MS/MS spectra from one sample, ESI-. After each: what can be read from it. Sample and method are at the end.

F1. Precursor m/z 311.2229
m/z 311.223 I 1.00 "C18H31O4- precursor", m/z 293.212 I 0.17 "C18H29O3- (loss of H2O)", m/z 157.087 I 0.29 "C8H13O3- (loss of C10H18O)"
Annotation?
Likely formula C18H32O4 ([M-H]-, ion C18H31O4-). This scan alone may not settle the call.

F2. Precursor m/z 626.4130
m/z 626.414 I 0.91 "C31H56N5O8- precursor", m/z 580.372 I 1.00 "C29H50N5O7- (loss of C2H6O)", m/z 455.325 I 0.10 "C23H43N4O5- (loss of C8H13NO3)", m/z 327.200 I 0.07, m/z 313.187 I 0.10, m/z 228.172 I 0.19 "C11H22N3O2-", m/z 214.156 I 0.08 "C10H20N3O2-", m/z 202.079 I 0.25, m/z 196.109 I 0.15 "C9H14N3O2-", m/z 172.109 I 0.11 "C7H14N3O2-", m/z 159.078 I 0.10 "C6H11N2O3-", m/z 154.099 I 0.13 "C7H12N3O-", m/z 115.088 I 0.21 "C5H11N2O-", m/z 88.040 I 0.45 "C3H6NO2-"
What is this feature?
Likely formula C31H57N5O8 ([M-H]-, ion C31H56N5O8-). This scan alone may not settle the call.

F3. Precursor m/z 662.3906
m/z 626.413 I 0.27 "C31H56N5O8- (loss of HCl)", m/z 594.386 I 0.63 "C30H52N5O7- (loss of CH5ClO)", m/z 498.293 I 1.00 "C23H40N5O7- (loss of C8H17ClO)", m/z 469.339 I 0.25 "C24H45N4O5- (loss of C7H12ClNO3)", m/z 341.219 I 0.44, m/z 228.172 I 0.39 "C11H22N3O2-", m/z 210.161 I 0.31 "C11H20N3O-", m/z 202.079 I 0.37
Best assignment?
Likely formula C31H57N5O8 ([M+Cl]-, ion C31H57ClN5O8-). This scan alone may not settle the call.
Possible structures for C31H57N5O8 [M+Cl]- (probability): CCCCCCC(C)C(O)CC(=O)NCC(=O)NC(C(=O)NC(CC(C)C)C(=O)NC(C)C(=O)NC(C)C(=O)OC)C(C)C (in silico) (0.12) | not listed (0.88)

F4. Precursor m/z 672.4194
m/z 626.413 I 0.19 "C31H56N5O8- (loss of CH2O2)", m/z 498.294 I 0.11 "C23H40N5O7- (loss of C9H18O3)", m/z 484.278 I 1.00 "C22H38N5O7- (loss of C10H20O3)", m/z 327.204 I 0.08 "C15H27N4O4-", m/z 285.194 I 0.06 "C13H25N4O3-", m/z 267.182 I 0.06 "C13H23N4O2-", m/z 228.172 I 0.23 "C11H22N3O2-", m/z 211.145 I 0.06 "C11H19N2O2-", m/z 210.161 I 0.13 "C11H20N3O-", m/z 202.079 I 0.14, m/z 141.067 I 0.18 "C6H9N2O2-", m/z 129.103 I 0.13 "C6H13N2O-", m/z 115.051 I 0.08 "C4H7N2O2-", m/z 98.025 I 0.13 "C4H4NO2-"
Identity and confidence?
Ion formula probably C32H58N5O10-. This scan alone may not settle the call.

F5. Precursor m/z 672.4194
m/z 626.414 I 0.17 "C31H56N5O8- (loss of CH2O2)", m/z 498.294 I 1.00 "C23H40N5O7- (loss of C9H18O3)", m/z 484.279 I 0.20 "C22H38N5O7- (loss of C10H20O3)", m/z 228.172 I 0.24 "C11H22N3O2-", m/z 210.162 I 0.15 "C11H20N3O-", m/z 202.079 I 0.30, m/z 141.067 I 0.19 "C6H9N2O2-", m/z 129.104 I 0.14 "C6H13N2O-"
Identity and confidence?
Ion formula probably C32H58N5O10-. This scan alone may not settle the call.

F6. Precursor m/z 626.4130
m/z 626.414 I 0.89 "C31H56N5O8- precursor", m/z 581.374 I 0.05, m/z 580.372 I 1.00 "C29H50N5O7- (loss of C2H6O)", m/z 470.263 I 0.05 "C21H36N5O7- (loss of C10H20O)", m/z 455.323 I 0.05 "C23H43N4O5- (loss of C8H13NO3)", m/z 327.204 I 0.06 "C15H27N4O4-", m/z 313.188 I 0.06 "C14H25N4O4-", m/z 214.120 I 0.05 "C9H16N3O3-", m/z 202.079 I 0.09, m/z 196.109 I 0.06 "C9H14N3O2-", m/z 88.040 I 0.07 "C3H6NO2-"
What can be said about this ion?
Likely formula C31H57N5O8 ([M-H]-, ion C31H56N5O8-). This scan alone may not settle the call.

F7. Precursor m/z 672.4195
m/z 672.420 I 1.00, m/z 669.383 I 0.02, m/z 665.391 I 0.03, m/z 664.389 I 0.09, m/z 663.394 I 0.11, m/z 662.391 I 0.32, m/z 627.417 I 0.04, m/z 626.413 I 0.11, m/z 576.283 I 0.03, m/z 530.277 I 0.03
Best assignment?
Ion formula probably C32H58N5O10-. This scan alone may not settle the call.

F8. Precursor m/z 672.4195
m/z 627.416 I 0.06, m/z 626.414 I 1.00 "C31H56N5O8- (loss of CH2O2)", m/z 484.278 I 0.83 "C22H38N5O7- (loss of C10H20O3)", m/z 327.204 I 0.16 "C15H27N4O4-", m/z 285.193 I 0.04 "C13H25N4O3-", m/z 228.172 I 0.07 "C11H22N3O2-", m/z 115.051 I 0.05 "C4H7N2O2-"
Best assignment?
Ion formula probably C32H58N5O10-.
